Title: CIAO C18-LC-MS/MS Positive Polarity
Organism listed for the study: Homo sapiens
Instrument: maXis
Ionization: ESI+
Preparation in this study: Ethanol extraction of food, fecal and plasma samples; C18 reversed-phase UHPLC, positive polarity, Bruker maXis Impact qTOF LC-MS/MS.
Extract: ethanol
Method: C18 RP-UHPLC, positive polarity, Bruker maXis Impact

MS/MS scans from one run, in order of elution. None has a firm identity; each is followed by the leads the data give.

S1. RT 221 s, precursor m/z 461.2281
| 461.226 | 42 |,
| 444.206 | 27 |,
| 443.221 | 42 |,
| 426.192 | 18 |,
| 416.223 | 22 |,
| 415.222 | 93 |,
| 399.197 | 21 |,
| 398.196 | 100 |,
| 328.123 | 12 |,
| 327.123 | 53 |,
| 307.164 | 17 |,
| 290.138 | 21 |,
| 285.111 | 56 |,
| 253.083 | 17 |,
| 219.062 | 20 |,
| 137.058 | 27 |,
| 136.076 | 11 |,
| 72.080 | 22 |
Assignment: Tentative composition C24H33N2O7+. Estimated probability 0.63.
Peak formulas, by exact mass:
- 461.226: C24H33N2O7+ (precursor)
- 426.192: C24H28NO6+
- 415.222: C23H31N2O5+
- 398.196: C23H28NO5+
- 327.123: C19H19O5+
- 290.138: C16H20NO4+
- 285.111: C17H17O4+
- 219.062: C12H11O4+
- 136.076: C8H10NO+
- 72.080: C4H10N+

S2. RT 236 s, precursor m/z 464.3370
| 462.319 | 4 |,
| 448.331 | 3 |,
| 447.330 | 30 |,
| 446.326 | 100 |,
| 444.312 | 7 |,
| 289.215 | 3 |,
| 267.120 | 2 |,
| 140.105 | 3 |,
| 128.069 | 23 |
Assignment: Likely formula C27H45NO5 ([M+H]+, ion C27H46NO5+). Estimated probability 0.84.
Peak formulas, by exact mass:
- 446.326: C27H44NO4+
- 128.069: C6H10NO2+

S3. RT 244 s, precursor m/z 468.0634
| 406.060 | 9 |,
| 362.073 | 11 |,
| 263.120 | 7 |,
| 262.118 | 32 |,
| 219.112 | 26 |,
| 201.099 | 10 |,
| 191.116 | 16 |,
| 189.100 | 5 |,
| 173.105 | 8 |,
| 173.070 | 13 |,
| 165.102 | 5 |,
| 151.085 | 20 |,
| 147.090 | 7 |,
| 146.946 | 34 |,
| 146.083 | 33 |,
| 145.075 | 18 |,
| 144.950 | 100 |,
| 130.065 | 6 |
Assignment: [M+H]+ of C19H18ClN3O7S; a weak lead is O=C(O)C(=O)N(CCO)c1ccc(N2CC(CNC(=O)c3ccc(Cl)s3)OC2=O)cc1 or something close to it. Estimated probability 0.50.
Candidates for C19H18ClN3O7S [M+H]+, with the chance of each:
- O=C(O)C(=O)N(CCO)c1ccc(N2CC(CNC(=O)c3ccc(Cl)s3)OC2=O)cc1 (27%)
- O=C(O)CN(C(=O)CO)c1ccc(N2CC(CNC(=O)c3ccc(Cl)s3)OC2=O)cc1 (in silico) (11%)
- not listed (62%)
Peak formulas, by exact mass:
- 406.060: C18H17ClN3O4S+
- 201.099: C12H13N2O+
- 191.116: C11H15N2O+
- 189.100: C11H13N2O+
- 173.105: C11H13N2+
- 151.085: C8H11N2O+
- 147.090: C9H11N2+
- 146.946: C4ClO4+
- 145.075: C9H9N2+
- 144.950: C5H2ClOS+
- 130.065: C9H8N+
